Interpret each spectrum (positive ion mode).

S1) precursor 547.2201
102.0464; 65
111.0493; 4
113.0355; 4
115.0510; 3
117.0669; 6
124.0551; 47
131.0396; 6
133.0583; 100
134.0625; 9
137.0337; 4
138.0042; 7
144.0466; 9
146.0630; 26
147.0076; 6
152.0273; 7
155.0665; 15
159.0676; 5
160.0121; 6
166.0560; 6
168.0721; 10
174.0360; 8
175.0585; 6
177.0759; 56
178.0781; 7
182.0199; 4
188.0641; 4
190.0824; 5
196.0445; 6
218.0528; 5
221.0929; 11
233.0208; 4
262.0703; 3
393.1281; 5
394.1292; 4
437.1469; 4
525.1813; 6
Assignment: Best ion formula, uncertain: C27H41KO7P+. Another ion of the same compound would help confirm this. Retention 390 s.

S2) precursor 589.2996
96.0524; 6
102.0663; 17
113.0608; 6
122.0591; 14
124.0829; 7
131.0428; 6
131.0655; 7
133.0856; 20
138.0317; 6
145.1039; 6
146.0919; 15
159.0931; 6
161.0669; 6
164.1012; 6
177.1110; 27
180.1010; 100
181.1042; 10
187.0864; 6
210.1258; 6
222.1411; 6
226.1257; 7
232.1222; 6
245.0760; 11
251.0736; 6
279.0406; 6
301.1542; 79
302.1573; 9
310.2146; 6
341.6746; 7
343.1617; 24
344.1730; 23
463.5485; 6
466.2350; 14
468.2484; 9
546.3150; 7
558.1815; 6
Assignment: Best ion formula, uncertain: C33H41N4O6+. Retention 421 s.
Peak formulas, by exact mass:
- 102.0663: C3H8N3O+
- 122.0591: C7H8NO+
- 146.0919: C5H12N3O2+
- 161.0669: C4H9N4O3+
- 164.1012: C5H14N3O3+
- 180.1010: C10H14NO2+
- 187.0864: C11H11N2O+
- 210.1258: C15H16N+
- 245.0760: C9H13N2O6+
- 301.1542: C17H21N2O3+
- 310.2146: C21H28NO+
- 344.1730: C22H22N3O+
Chance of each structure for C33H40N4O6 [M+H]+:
- 0.23 C=CC1=C(C)C(CC2=NC(=Cc3[nH]c(CC4NC(=O)C(C)=C4CC)c(C)c3CCC(=O)O)C(CCC(=O)O)=C2C)NC1=O
- 0.10 CCC1=C(C)C(=Cc2[nH]c(Cc3[nH]c(C=C4NC(=O)C(C)=C4CC)c(C)c3CCC(=O)O)c(CCC(=O)O)c2C)NC1=O
- 0.05 C=CC1=C(C)C(=O)NC1CC1=NC(=Cc2[nH]c(CC3NC(=O)C(CC)=C3C)c(C)c2CCC(=O)O)C(CCC(=O)O)=C1C
- 0.62 none of these

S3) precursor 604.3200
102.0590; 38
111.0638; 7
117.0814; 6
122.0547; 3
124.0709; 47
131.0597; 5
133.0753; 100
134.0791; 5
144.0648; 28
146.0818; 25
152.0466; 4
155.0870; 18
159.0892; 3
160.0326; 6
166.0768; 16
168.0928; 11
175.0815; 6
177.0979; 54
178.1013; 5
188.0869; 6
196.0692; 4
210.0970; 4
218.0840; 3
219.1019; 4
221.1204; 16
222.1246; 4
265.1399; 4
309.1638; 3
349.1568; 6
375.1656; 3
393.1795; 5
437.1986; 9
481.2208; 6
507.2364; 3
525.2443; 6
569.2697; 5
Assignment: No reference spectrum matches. Formula: undetermined. Fragments with one fitting formula: 144.0648 C6H10NO3+, 133.0753 C8H9N2+. Retention 356 s.

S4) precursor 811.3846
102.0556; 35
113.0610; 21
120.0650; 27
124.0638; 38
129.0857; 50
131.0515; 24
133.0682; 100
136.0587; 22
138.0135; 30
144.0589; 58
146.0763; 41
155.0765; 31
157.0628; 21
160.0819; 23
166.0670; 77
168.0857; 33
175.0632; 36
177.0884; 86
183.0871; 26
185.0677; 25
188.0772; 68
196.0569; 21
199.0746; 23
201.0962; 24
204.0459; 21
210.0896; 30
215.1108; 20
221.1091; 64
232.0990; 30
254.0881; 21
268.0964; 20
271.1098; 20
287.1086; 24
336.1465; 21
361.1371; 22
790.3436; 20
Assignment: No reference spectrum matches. Formula: undetermined. Fragments with one fitting formula: 120.0650 C4H10NO3+, 102.0556 C4H8NO2+. Retention 393 s.

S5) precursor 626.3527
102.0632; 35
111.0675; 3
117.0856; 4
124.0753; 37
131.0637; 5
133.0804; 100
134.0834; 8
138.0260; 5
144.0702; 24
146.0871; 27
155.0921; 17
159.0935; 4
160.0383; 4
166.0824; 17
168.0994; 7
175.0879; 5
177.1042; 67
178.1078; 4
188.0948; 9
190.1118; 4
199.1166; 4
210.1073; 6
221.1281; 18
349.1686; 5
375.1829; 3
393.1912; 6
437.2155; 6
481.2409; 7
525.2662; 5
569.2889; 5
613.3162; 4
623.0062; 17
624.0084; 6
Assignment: Best ion formula, uncertain: C33H48N5O7+. Another ion of the same compound would help confirm this. Some main peaks are unassigned, so the spectrum may be mixed. Retention 356 s.

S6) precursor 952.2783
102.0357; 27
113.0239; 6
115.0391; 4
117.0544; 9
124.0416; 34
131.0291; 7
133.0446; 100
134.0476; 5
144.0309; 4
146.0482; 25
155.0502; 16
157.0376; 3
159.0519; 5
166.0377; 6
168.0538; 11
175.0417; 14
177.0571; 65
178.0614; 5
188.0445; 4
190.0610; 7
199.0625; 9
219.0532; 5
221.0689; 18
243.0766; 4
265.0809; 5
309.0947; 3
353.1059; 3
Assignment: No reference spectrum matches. Formula: undetermined. Fragments with one fitting formula: 117.0544 C5H9O3+, 113.0239 C5H5O3+. Retention 383 s.

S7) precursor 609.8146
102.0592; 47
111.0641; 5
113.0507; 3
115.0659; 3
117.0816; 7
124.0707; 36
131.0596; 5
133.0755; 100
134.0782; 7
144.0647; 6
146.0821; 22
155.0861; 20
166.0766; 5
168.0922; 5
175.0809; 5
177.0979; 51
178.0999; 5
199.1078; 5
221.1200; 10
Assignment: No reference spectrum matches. Formula: undetermined. Fragments with one fitting formula: 155.0861 C12H11+, 144.0647 C6H10NO3+. Retention 356 s.

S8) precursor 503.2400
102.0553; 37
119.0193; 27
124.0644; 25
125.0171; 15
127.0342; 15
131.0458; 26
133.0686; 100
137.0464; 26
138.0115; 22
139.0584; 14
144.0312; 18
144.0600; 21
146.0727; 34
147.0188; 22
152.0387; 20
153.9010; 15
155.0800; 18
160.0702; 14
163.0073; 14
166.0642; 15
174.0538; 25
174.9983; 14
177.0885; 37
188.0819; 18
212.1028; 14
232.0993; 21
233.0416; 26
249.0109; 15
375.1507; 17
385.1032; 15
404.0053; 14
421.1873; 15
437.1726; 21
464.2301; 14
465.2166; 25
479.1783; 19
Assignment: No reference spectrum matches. Formula: undetermined. Fragments with one fitting formula: 102.0553 C4H8NO2+. Retention 393 s.

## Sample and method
Species: Homo sapiens
Instrument: maXis
Preparation in this study: 2013 protocol into aqueous and organic fractions; UPLC-QTOF MS on a maXis instrument.
Study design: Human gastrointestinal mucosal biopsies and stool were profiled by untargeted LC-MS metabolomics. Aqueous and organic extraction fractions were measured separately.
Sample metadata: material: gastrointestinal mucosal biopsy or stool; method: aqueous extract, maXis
Project: Human dataset
Keywords: Human, Gastrointestinal tract
MassIVE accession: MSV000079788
